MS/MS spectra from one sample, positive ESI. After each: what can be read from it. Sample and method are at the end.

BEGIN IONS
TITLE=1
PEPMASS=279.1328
91.0239 7
91.0517 33
92.0572 7
93.8883 7
103.0549 8 C8H7+ (C6H12N2O4 lost)
109.0445 7
116.0697 41 C5H10NO2+ (C9H9NO2 lost)
119.0480 42
120.0480 14
121.1056 7
123.0453 8
123.0809 11 C8H11O+ (C6H8N2O3 lost)
130.0664 10
136.0749 100 C8H10NO+ (C6H9NO3 lost)
137.0794 14
138.0542 13 C7H8NO2+ (C7H11NO2 lost)
147.1125 7 C6H15N2O2+ (C8H4O2 lost)
149.0835 7
179.0823 7 C9H11N2O2+ (C5H8O2 lost)
187.1089 10
191.0785 8
204.0976 7
END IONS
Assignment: Best ion formula, uncertain: C14H19N2O4+. Elutes at 53 s.

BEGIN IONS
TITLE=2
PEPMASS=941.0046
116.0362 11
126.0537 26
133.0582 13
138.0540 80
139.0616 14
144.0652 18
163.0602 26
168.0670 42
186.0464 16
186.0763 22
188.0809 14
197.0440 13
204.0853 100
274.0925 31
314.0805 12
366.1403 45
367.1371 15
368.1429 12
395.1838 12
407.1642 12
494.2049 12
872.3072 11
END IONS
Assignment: By mass alone: 144.0652 C6H10NO3+. Elutes at 14 s.

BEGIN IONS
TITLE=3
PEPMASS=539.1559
122.0234 6 C6H4NO2+
130.0868 6 C6H12NO2+
149.0179 6
152.0302 7
152.0569 7
181.0927 6 C4H13N4O4+
195.0818 6
199.0632 9
210.1041 5
219.0856 6
231.0785 6 C15H12NaO+
265.1237 6
281.0729 100
282.0775 11
297.0380 6 C14H10NaO6+
301.0610 7
393.1022 6
428.1121 6
485.1081 10
503.1284 13
530.7596 7
533.0927 6
END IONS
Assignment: Best ion formula, uncertain: C20H28N4NaO12+. This ion alone may not settle the call. Elutes at 32 s.

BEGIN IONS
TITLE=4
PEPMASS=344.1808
84.0440 34 C4H6NO+
88.0375 13
102.0558 24 C4H8NO2+
116.0717 95
128.0455 19 C4H6N3O2+
137.0691 13
139.0464 10
141.1041 15
143.0501 13
171.0737 11
181.0604 31 C8H9N2O3+ (C7H17NO3 lost)
181.0969 100 C9H13N2O2+ (C6H13NO4 lost)
182.0614 13
182.0960 12 C13H12N+ (C2H14N2O6 lost)
187.1053 19
196.0595 22 C9H10NO4+ (C6H16N2O2 lost)
197.0683 11 C9H11NO4+•
201.1235 24 C9H17N2O3+ (C6H9NO3 lost)
209.0919 43 C10H13N2O3+ (C5H13NO3 lost)
215.1399 66 C10H19N2O3+ (C5H7NO3 lost)
227.1025 29 C10H15N2O4+ (C5H11NO2 lost)
229.1182 10 C10H17N2O4+ (C5H9NO2 lost)
END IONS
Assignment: Best ion formula, uncertain: C15H26N3O6+. Likely class: Carboxylic acids and derivatives. Elutes at 52 s.
Candidates for C15H25N3O6 [M+H]+, with the chance of each: Glu-Val-Pro, CC(C)C(NC(=O)C(N)CCC(=O)O)C(=O)N1CCCC1C(=O)O 0.20; Glu-Pro-Val, CC(C)C(NC(=O)C1CCCN1C(=O)C(N)CCC(=O)O)C(=O)O 0.05; Asp-Ile-Pro, CCC(C)C(NC(=O)C(N)CC(=O)O)C(=O)N1CCCC1C(=O)O 0.05; not listed 0.70

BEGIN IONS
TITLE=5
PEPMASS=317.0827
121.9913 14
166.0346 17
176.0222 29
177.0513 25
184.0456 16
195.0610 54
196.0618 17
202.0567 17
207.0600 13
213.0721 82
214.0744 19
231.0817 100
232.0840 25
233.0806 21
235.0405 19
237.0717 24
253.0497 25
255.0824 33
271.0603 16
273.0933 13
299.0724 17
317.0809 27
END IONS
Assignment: Neutral losses: H2O to 299.0724, CO2 to 273.0933, C3H2O3 to 231.0817. Elutes at 27 s.

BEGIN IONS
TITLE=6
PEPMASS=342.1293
84.0440 24 C4H6NO+
102.0558 18 C4H8NO2+
106.0649 11 C7H8N+
116.0712 100 C5H10NO2+
130.0869 10 C6H12NO2+
139.0504 9 C6H7N2O2+
153.0713 11
155.0794 9
156.0763 12 C6H10N3O2+ (C8H10O5 lost)
169.1395 8
171.0760 9 C7H11N2O3+ (C7H9NO4 lost)
172.0716 9 C6H10N3O3+ (C8H10O4 lost)
181.0608 58 C8H9N2O3+ (C6H11NO4 lost)
181.0967 34 C9H13N2O2+ (C5H7NO5 lost)
187.1060 10
196.0603 35 C9H10NO4+ (C5H10N2O3 lost)
197.0561 10 C8H9N2O4+ (C6H11NO3 lost)
209.0613 13
209.0919 23 C10H13N2O3+ (C4H7NO4 lost)
215.1396 40
216.1510 11
227.0988 17
END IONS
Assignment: Best ion formula, uncertain: C14H20N3O7+. Elutes at 50 s.

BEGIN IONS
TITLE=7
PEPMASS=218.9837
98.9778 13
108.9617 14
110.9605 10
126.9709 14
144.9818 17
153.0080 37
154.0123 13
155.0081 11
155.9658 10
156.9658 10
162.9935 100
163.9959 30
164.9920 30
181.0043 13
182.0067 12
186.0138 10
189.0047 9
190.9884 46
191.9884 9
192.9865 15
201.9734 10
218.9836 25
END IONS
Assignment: Likely inorganic or metal-containing ion. A better scan would help confirm this. Elutes at 19 s.

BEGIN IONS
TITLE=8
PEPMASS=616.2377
97.0250 16
126.0541 57 C6H8NO2+
127.0560 13
137.0448 23 C4H9O5+
138.0556 49 C7H8NO2+
144.0657 65 C6H10NO3+
150.0567 42
168.0645 32 C8H10NO3+
169.0739 14 C8H11NO3+•
186.0763 99 C8H12NO4+
187.0786 12
190.0539 23
204.0872 100 C8H14NO5+
205.0938 24
213.1275 11 C15H17O+
251.1054 70 C17H15O2+
261.0573 9
274.0831 11 C15H14O5+•
292.1086 12 C19H16O3+•
348.0870 11 C20H14NO5+
366.1358 30
367.1398 17 C18H23O8+
END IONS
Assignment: Best ion formula, uncertain: C31H38NO12+. Elutes at 37 s.

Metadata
Organism or sample type: Mus musculus
Acquired on: impact
Study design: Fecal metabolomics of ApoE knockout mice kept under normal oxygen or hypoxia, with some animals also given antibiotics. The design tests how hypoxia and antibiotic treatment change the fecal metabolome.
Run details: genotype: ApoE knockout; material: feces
Dataset: ApoE-Knockout Mice Hypoxia Antibiotics
Accession: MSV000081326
